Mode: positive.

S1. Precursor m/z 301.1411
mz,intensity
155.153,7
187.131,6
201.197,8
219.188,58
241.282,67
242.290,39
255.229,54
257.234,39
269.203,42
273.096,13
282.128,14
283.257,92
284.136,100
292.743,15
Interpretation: Ion formula C16H22NaO4+; adduct and structure open. Another ion of the same compound would help confirm this. Much of the strong signal is not assigned to this ion. Retention time: 2.8 min.

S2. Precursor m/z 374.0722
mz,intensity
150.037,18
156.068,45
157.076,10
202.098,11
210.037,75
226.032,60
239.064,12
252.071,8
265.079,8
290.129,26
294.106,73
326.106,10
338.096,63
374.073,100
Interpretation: Precursor loses HCl to 338.096. Formula candidates: C18H17ClN3O2S+ (score 0.57, explains 98%). Top candidate: [M+H]+ of C18H16ClN3O2S. Under C18H17ClN3O2S+: assigned ions: 338.096 C18H16N3O2S+, 326.106 C18H17ClN3O+, 294.106 C17H16N3S+, 290.129 C18H16N3O+, 265.079 C16H13N2S+, 239.064 C14H11N2S+, 226.032 C13H8NOS+, 210.037 C13H8NS+, 202.098 C11H12N3O+, 157.076 C10H9N2+, 150.037 C8H8NS+. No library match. Retention time: 3.7 min.

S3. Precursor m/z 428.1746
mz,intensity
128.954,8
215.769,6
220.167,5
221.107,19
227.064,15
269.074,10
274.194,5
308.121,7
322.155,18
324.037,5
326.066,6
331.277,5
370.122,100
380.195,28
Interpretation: No confident formula. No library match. Retention time: 3.2 min.

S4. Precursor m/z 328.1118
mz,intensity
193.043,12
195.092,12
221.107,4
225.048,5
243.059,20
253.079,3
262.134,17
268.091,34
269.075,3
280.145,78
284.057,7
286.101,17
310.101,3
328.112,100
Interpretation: Precursor loses C2H2O to 286.101, C2H4O2 to 268.091. Formula candidates: C17H18N3O2S+ (score 0.18, explains 85%). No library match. Retention time: 2.9 min.

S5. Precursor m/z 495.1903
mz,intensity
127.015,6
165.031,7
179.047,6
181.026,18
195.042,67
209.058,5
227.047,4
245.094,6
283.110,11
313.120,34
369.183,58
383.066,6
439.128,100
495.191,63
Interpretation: Precursor loses C4H8 to 439.128. Formula candidates: C21H37O9P2+ (score 0.78, explains 100%). Top candidate: [M+H]+ of C21H36O9P2. Under C21H37O9P2+: peaks explained: 439.128 C17H29O9P2+, 383.066 C13H21O9P2+, 369.183 C19H30O5P+, 313.120 C15H22O5P+, 283.110 C14H20O4P+, 245.094 C11H18O4P+, 209.058 C7H14O5P+, 195.042 C6H12O5P+, 181.026 C5H10O5P+, 179.047 C6H12O4P+, 165.031 C5H10O4P+, 127.015 C2H8O4P+. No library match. Retention time: 4.4 min.

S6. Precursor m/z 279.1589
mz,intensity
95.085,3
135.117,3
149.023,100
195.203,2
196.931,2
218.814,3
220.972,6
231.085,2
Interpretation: Ion C16H23O4+, likely [M+H]+ of C16H22O4; structure open. Likely class: Benzene and substituted derivatives. Confidence 0.96. Retention time: 3.2 min.
Assigned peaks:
  149.023 C8H5O3+ (C8H18O lost)
Ranked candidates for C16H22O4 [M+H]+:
  Dibutyl phthalate, CCCCOC(=O)c1ccccc1C(=O)OCCCC 30%
  Diisobutyl phthalate, CC(C)COC(=O)c1ccccc1C(=O)OCC(C)C 11%
  MEHP, CCCCC(CC)COC(=O)c1ccccc1C(=O)O 8%
  Octyl hydrogen phthalate, CCCCCCCCOC(=O)c1ccccc1C(=O)O 5%
  not listed 46%

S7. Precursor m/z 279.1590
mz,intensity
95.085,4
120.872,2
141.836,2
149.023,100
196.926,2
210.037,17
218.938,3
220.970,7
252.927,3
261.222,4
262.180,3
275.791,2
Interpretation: Ion C16H23O4+, likely [M+H]+ of C16H22O4; structure open. Likely class: Benzene and substituted derivatives. Confidence 0.93. Retention time: 3.5 min.
Assigned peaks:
  95.085 C7H11+ (C9H12O4 lost)
  149.023 C8H5O3+ (C8H18O lost)
Ranked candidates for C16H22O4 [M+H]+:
  Dibutyl phthalate, CCCCOC(=O)c1ccccc1C(=O)OCCCC 30%
  Diisobutyl phthalate, CC(C)COC(=O)c1ccccc1C(=O)OCC(C)C 11%
  MEHP, CCCCC(CC)COC(=O)c1ccccc1C(=O)O 8%
  Octyl hydrogen phthalate, CCCCCCCCOC(=O)c1ccccc1C(=O)O 5%
  not listed 46%

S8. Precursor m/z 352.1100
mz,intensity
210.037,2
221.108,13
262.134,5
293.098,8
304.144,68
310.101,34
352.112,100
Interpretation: Precursor loses C2H2O to 310.101. Formula candidates: C19H18N3O2S+ (score 0.38, explains 100%). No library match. Retention time: 3.0 min.

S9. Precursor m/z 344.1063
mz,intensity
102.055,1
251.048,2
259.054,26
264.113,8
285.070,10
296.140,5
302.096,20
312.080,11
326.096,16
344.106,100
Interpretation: Ion formula probably C17H18N3O3S+. Confidence 0.50. Retention time: 3.0 min.
Assigned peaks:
  102.055 C4H8NO2+
  251.048 C11H11N2O3S+ (C6H7N lost)
  259.054 C13H11N2O2S+ (C4H7NO lost)
  264.113 C16H14N3O+ (CH4O2S lost)
  285.070 C15H13N2O2S+ (C2H5NO lost)
  296.140 C17H18N3O2+ (OS lost)
  302.096 C15H16N3O2S+ (C2H2O lost)
  312.080 C16H14N3O2S+ (CH4O lost)
  326.096 C17H16N3O2S+ (H2O lost)
  344.106 precursor

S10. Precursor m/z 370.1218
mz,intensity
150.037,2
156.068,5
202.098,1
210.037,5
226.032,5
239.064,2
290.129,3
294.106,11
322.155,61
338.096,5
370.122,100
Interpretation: Formula candidates: C19H20N3O3S+ (score 0.87, explains 97%). Top candidate: [M+H]+ of C19H19N3O3S. Under C19H20N3O3S+: fragments: 338.096 C18H16N3O2S+, 322.155 C19H20N3O2+, 294.106 C17H16N3S+, 290.129 C18H16N3O+, 226.032 C13H8NOS+, 210.037 C13H8NS+. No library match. Retention time: 3.5 min.

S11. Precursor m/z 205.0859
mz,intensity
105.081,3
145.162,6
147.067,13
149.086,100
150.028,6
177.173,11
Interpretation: Ion formula probably C12H13O3+. A better scan would help confirm this. Much of the strong signal is not assigned to this ion. Retention time: 3.8 min.

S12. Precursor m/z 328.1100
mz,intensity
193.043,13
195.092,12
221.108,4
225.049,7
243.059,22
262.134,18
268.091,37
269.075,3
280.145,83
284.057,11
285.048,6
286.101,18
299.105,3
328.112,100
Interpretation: Precursor loses C2H2O to 286.101. Formula candidates: C17H18N3O2S+ (score 0.30, explains 82%). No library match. Retention time: 2.8 min.

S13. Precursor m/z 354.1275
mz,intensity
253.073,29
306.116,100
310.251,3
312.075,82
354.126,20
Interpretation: Ion formula C19H20N3O2S+; adduct and structure open. A better scan would help confirm this. Retention time: 2.9 min.

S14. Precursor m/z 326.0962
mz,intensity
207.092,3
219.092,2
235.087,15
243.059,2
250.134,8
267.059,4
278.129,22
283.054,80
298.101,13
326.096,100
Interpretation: Ion formula probably C17H16N3O2S+. Confidence 0.80. Retention time: 2.7 min.
Assigned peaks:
  235.087 C15H11N2O+ (C2H5NOS lost)
  250.134 C16H16N3+ (CO2S lost)
  267.059 C15H11N2OS+ (C2H5NO lost)
  278.129 C17H16N3O+ (OS lost)
  283.054 C15H11N2O2S+ (C2H5N lost)
  298.101 C16H16N3OS+ (CO lost)
  326.096 precursor

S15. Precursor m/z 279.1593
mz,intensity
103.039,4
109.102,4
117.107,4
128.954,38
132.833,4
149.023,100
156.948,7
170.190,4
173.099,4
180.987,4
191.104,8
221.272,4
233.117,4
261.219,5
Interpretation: Ion C16H23O4+, likely [M+H]+ of C16H22O4; structure open. Likely class: Benzene and substituted derivatives. A better scan would help confirm this. Confidence 0.87. Retention time: 2.6 min.
Assigned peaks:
  109.102 C8H13+ (C8H10O4 lost)
  149.023 C8H5O3+ (C8H18O lost)
Ranked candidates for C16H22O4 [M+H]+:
  Dibutyl phthalate, CCCCOC(=O)c1ccccc1C(=O)OCCCC 29%
  Diisobutyl phthalate, CC(C)COC(=O)c1ccccc1C(=O)OCC(C)C 9%
  MEHP, CCCCC(CC)COC(=O)c1ccccc1C(=O)O 6%
  Octyl hydrogen phthalate, CCCCCCCCOC(=O)c1ccccc1C(=O)O 4%
  not listed 52%

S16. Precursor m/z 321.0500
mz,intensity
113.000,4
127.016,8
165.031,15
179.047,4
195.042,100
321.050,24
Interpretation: Formula candidates: C8H19O9P2+ (score 0.64, explains 100%). Top candidate: [M+H]+ of C8H18O9P2. Under C8H19O9P2+: fragments: 195.042 C6H12O5P+, 165.031 C5H10O4P+, 127.016 C2H8O4P+. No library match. Retention time: 2.6 min.

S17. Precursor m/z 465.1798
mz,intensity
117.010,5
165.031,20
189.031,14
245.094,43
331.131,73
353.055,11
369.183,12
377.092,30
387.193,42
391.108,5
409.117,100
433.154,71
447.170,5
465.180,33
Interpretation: Precursor loses CH4O to 433.154, C4H8 to 409.117. Formula candidates: C20H35O8P2+ (score 0.55, explains 98%). Top candidate: [M+H]+ of C20H34O8P2. Under C20H35O8P2+: fragments: 447.170 C20H33O7P2+, 433.154 C19H31O7P2+, 409.117 C16H27O8P2+, 391.108 C16H25O7P2+, 377.092 C15H23O7P2+, 369.183 C19H30O5P+, 353.055 C12H19O8P2+, 245.094 C11H18O4P+, 189.031 C7H10O4P+, 165.031 C5H10O4P+. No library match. Retention time: 4.3 min.

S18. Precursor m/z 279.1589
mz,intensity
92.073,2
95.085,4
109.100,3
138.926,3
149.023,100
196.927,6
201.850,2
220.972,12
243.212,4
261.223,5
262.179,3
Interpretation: Ion C16H23O4+, likely [M+H]+ of C16H22O4; structure open. Likely class: Benzene and substituted derivatives. Confidence 0.95. Retention time: 4.4 min.
Assigned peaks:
  149.023 C8H5O3+ (C8H18O lost)
Ranked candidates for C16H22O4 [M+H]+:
  Dibutyl phthalate, CCCCOC(=O)c1ccccc1C(=O)OCCCC 30%
  Diisobutyl phthalate, CC(C)COC(=O)c1ccccc1C(=O)OCC(C)C 11%
  MEHP, CCCCC(CC)COC(=O)c1ccccc1C(=O)O 8%
  Octyl hydrogen phthalate, CCCCCCCCOC(=O)c1ccccc1C(=O)O 5%
  not listed 46%

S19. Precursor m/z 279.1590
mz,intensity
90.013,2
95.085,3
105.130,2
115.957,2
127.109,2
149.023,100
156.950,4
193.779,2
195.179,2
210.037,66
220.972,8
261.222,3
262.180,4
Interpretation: Ion C16H23O4+, likely [M+H]+ of C16H22O4; structure open. Likely class: Benzene and substituted derivatives. Confidence 0.86. Retention time: 3.3 min.
Assigned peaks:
  149.023 C8H5O3+ (C8H18O lost)
Ranked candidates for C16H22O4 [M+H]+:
  Dibutyl phthalate, CCCCOC(=O)c1ccccc1C(=O)OCCCC 14%
  Diisobutyl phthalate, CC(C)COC(=O)c1ccccc1C(=O)OCC(C)C 5%
  Octyl hydrogen phthalate, CCCCCCCCOC(=O)c1ccccc1C(=O)O 4%
  2-Methyl butyl propyl phthalate, CCCOC(=O)c1ccccc1C(=O)OCC(C)CC 3%
  not listed 74%

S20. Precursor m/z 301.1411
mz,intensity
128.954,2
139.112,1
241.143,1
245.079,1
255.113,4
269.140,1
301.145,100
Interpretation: Precursor loses C4H8 to 245.079. Fragments with one fitting formula: 139.112 C9H15O+. No confident formula. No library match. Retention time: 2.8 min.

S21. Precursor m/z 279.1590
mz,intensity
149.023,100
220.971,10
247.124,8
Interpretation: Ion C16H23O4+, likely [M+H]+ of C16H22O4; structure open. Likely class: Benzene and substituted derivatives. Confidence 0.77. Retention time: 3.8 min.
Assigned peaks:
  149.023 C8H5O3+ (C8H18O lost)
Ranked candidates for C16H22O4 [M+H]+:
  Dibutyl phthalate, CCCCOC(=O)c1ccccc1C(=O)OCCCC 27%
  Diisobutyl phthalate, CC(C)COC(=O)c1ccccc1C(=O)OCC(C)C 7%
  Octyl hydrogen phthalate, CCCCCCCCOC(=O)c1ccccc1C(=O)O 6%
  not listed 60%

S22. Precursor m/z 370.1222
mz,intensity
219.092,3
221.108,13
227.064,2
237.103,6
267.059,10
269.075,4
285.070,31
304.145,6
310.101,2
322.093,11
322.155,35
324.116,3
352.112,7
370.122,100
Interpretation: Precursor loses H2O to 352.112. Formula candidates: C16H21FN3O4S+ (score 0.71, explains 88%); C19H20N3O3S+ (score 0.28, explains 86%). Top candidate: [M+H]+ of C16H20FN3O4S. Under C16H21FN3O4S+: peaks explained: 352.112 C16H19FN3O3S+, 324.116 C15H19FN3O2S+, 322.155 C16H21FN3O3+, 310.101 C14H17FN3O2S+, 304.145 C16H19FN3O2+. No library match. Retention time: 2.7 min.

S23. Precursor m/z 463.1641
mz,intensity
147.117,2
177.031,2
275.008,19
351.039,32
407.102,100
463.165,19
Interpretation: Precursor loses C4H8 to 407.102. Formula candidates: C20H33O8P2+ (score 0.42, explains 100%). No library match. Retention time: 4.6 min.

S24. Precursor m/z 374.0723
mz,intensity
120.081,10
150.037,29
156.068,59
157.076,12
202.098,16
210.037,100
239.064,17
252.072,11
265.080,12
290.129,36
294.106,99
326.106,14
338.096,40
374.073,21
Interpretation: Formula candidates: C16H18FKN3O2S+ (score 0.53, explains 91%); C18H17ClN3O2S+ (score 0.46, explains 100%). Top candidate: [M+K]+ of C16H18FN3O2S. Under C16H18FKN3O2S+: fragment formulas: 326.106 C16H18FKN3O+, 294.106 C14H17FN3OS+, 290.129 C15H17FN3O2+, 120.081 C8H10N+. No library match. Retention time: 3.5 min.

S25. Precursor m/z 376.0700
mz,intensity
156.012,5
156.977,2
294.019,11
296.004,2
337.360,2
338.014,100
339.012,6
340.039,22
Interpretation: Ion formula C16H14F3N3NaOS+; adduct and structure open. Another ion of the same compound would help confirm this. Much of the strong signal is not assigned to this ion. Retention time: 3.6 min.

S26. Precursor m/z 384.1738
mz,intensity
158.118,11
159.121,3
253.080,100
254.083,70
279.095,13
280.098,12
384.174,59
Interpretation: Likely Quetiapine, OCCOCCN1CCN(C2=Nc3ccccc3Sc3ccccc32)CC1 (C21H25N3O2S, [M+H]+). Likely class: Benzothiazepines. Confidence 0.85. Retention time: 3.8 min.
Assigned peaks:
  158.118 C8H16NO2+
  253.080 C15H13N2S+ (C6H13NO2 lost)
  279.095 C17H15N2S+ (C4H11NO2 lost)
  384.174 precursor
Ranked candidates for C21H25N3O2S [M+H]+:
  Quetiapine, OCCOCCN1CCN(C2=Nc3ccccc3Sc3ccccc32)CC1 85%
  not listed 15%

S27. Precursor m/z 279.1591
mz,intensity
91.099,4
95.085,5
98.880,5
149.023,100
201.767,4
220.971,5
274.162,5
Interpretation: Ion C16H23O4+, likely [M+H]+ of C16H22O4; structure open. Likely class: Benzene and substituted derivatives. Confidence 0.94. Retention time: 4.0 min.
Assigned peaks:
  95.085 C7H11+ (C9H12O4 lost)
  149.023 C8H5O3+ (C8H18O lost)
Ranked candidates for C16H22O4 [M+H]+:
  Dibutyl phthalate, CCCCOC(=O)c1ccccc1C(=O)OCCCC 30%
  Diisobutyl phthalate, CC(C)COC(=O)c1ccccc1C(=O)OCC(C)C 11%
  MEHP, CCCCC(CC)COC(=O)c1ccccc1C(=O)O 8%
  Octyl hydrogen phthalate, CCCCCCCCOC(=O)c1ccccc1C(=O)O 5%
  not listed 46%

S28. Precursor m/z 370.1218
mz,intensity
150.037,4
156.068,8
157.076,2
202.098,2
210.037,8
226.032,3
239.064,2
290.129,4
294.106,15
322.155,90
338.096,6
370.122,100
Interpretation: Formula candidates: C19H20N3O3S+ (score 0.85, explains 100%). Top candidate: [M+H]+ of C19H19N3O3S. Under C19H20N3O3S+: main product ions: 338.096 C18H16N3O2S+, 322.155 C19H20N3O2+, 294.106 C17H16N3S+, 290.129 C18H16N3O+, 210.037 C13H8NS+, 150.037 C8H8NS+. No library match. Retention time: 3.3 min.

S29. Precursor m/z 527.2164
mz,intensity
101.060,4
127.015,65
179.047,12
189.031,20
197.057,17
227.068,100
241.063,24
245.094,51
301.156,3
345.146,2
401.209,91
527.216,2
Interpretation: Ion C22H41O10P2+, likely [M+H]+ of C22H40O10P2; structure open. Confidence 0.81. Retention time: 4.5 min.
Assigned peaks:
  101.060 C5H9O2+
  127.015 C2H8O4P+
  179.047 C6H12O4P+
  189.031 C7H10O4P+
  197.057 C6H14O5P+
  227.068 C7H16O6P+
  241.063 C11H14O4P+
  245.094 C11H18O4P+
  401.209 C20H34O6P+ (C2H7O4P lost)
  527.216 precursor
Ranked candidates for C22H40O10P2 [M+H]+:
  COP(=O)(OC)OCC(CO)(CO)COP(=O)(OC)Oc1ccc(C(C)(C)C)cc1C(C)(C)C (in silico) 14%
  not listed 86%

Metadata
Source: Homo sapiens
Acquired on: LTQ Velos ETD
Study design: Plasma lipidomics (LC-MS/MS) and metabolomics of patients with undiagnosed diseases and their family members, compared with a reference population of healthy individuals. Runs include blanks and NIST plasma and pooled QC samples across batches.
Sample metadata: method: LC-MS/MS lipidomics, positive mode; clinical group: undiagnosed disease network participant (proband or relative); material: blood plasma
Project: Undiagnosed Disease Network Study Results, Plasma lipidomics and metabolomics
